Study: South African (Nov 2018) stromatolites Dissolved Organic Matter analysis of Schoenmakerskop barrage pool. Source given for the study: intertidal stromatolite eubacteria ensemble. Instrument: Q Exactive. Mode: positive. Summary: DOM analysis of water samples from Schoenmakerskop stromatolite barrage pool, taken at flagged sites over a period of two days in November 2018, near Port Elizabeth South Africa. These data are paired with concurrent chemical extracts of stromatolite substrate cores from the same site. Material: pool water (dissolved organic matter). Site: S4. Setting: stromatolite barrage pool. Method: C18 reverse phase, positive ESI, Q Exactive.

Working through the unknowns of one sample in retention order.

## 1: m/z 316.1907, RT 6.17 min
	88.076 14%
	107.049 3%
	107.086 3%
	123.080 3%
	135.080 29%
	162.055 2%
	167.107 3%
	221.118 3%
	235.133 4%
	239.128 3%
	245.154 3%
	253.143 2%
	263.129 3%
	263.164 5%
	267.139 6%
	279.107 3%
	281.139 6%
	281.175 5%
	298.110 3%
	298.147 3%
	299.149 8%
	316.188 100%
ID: By mass alone: 167.107 C10H15O2+, 123.080 C8H11O+, 107.086 C8H11+, 107.049 C7H7O+, 88.076 C4H10NO+. Tentative formulas, best first: C19H26NO3+ (58% of fragment height).

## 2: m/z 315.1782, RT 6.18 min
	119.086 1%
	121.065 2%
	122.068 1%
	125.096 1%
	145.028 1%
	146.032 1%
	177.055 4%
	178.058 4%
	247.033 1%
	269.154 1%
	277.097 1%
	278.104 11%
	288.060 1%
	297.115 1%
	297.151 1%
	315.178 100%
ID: The ion is C14H28NaO6+. This ion alone may not settle the call.

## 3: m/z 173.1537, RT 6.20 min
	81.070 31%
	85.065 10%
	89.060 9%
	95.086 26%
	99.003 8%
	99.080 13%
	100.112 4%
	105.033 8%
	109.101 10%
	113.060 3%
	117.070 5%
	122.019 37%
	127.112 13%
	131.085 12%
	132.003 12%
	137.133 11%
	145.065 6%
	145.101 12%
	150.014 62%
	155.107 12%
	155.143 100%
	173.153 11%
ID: Likely formula C10H20O2 ([M+H]+, ion C10H21O2+). Confidence 0.89.
Annotated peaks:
81.070: C6H9+ (C4H12O2 lost)
85.065: C5H9O+ (C5H12O lost)
95.086: C7H11+ (C3H10O2 lost)
99.080: C6H11O+ (C4H10O lost)
109.101: C8H13+ (C2H8O2 lost)
127.112: C8H15O+ (C2H6O lost)
137.133: C10H17+ (2 H2O lost)
155.143: C10H19O+ (H2O lost)
173.153: C10H21O2+ precursor
Ranked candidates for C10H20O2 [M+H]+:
0.10 Terpin, CC1(O)CCC(C(C)(C)O)CC1
0.04 4-hydroxydecan-2-one, CCCCCCC(O)CC(C)=O
0.86 not listed
